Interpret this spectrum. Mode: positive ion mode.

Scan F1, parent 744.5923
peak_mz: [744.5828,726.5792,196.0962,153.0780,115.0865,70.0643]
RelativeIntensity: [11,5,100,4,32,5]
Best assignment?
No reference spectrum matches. No formula scored well. Small ions: 115.0865 C5H11N2O+, 70.0643 C4H8N+. tR 21.6 min.

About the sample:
Source: Vibrio
Acquired on: impact II
Preparation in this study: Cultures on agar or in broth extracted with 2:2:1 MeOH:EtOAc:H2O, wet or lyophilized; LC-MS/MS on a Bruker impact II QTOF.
Sample: extract: Wet; strain: Cn52-H1; medium: agar
Study: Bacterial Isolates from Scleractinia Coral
